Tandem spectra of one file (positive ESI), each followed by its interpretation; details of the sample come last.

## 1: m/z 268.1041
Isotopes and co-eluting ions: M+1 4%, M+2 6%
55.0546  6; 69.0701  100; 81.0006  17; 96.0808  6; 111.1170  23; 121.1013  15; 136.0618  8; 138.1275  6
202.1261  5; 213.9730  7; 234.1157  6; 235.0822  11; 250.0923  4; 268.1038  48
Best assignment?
By mass alone: 136.0618 C5H6N5+, 121.1013 C9H13+, 69.0701 C5H9+. Ranked ion formulas (unconfirmed): C10H14N5O4+ (score 0.80, explains 61%); C10H22NO3S2+ (score 0.11, explains 86%). Top candidate: [M+H]+ of C10H13N5O4. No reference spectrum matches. Observed at 5.7 min. CE 30.

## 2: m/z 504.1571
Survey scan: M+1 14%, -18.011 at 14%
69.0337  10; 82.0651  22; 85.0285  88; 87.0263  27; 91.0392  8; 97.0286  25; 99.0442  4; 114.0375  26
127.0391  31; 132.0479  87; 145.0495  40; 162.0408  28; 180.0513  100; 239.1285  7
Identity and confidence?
Mass differences fit C12H20O10 to 180.0513. By mass alone: 145.0495 C6H9O4+, 127.0391 C6H7O3+, 85.0285 C4H5O2+. Ranked ion formulas (unconfirmed): C18H34NO11S2+ (score 0.11, explains 100%). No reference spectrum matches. Observed at 5.8 min. CE 30.

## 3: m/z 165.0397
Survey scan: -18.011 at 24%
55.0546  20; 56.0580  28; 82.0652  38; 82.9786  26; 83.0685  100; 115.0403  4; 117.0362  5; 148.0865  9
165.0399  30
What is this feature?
No confident formula. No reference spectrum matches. Observed at 5.7 min. CE 30.

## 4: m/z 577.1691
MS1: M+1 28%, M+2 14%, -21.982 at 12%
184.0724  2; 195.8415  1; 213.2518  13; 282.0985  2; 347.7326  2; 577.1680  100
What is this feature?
The ion is C26H34KO12+. Another ion of the same compound would help confirm this. Observed at 5.7 min. CE 30.

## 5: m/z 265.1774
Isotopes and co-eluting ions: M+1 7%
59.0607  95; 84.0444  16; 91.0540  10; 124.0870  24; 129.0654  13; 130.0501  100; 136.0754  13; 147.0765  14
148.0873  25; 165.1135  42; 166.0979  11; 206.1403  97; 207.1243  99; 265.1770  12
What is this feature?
By mass alone: 165.1135 C8H13N4+, 148.0873 C8H10N3+, 59.0607 C2H7N2+. No confident formula. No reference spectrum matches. Observed at 5.9 min. CE 30.

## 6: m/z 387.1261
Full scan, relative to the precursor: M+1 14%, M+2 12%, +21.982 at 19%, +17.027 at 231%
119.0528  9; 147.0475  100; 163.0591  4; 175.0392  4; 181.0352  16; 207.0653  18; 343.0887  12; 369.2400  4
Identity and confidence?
Ranked ion formulas (unconfirmed): C13H27N2O7S2+ (score 0.09, explains 80%). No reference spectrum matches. Observed at 5.8 min. CE 30.

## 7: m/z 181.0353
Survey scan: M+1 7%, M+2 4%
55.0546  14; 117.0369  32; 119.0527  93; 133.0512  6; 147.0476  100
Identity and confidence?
Mass differences fit H2S to 147.0476. Ion C6H13O2S2+, likely [M+H]+ of C6H12O2S2; structure open. Estimated probability 0.85. Observed at 5.8 min. CE 30.

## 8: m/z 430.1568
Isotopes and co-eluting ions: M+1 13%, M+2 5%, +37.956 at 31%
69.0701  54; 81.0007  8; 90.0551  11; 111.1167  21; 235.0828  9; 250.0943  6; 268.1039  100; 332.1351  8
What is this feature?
Mass differences fit C6H10O5 to 268.1039. By mass alone: 111.1167 C8H15+, 90.0551 C3H8NO2+, 69.0701 C5H9+. No confident formula. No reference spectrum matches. Observed at 5.7 min. CE 30.

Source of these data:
Species: Arabidopsis thaliana
Acquired on: Thermo Q Exactive HF hybrid Orbitrap
Material: plant tissue
Method: HILIC amide, positive mode
Title: Arabidopsis Nit1 knockout metabolomics
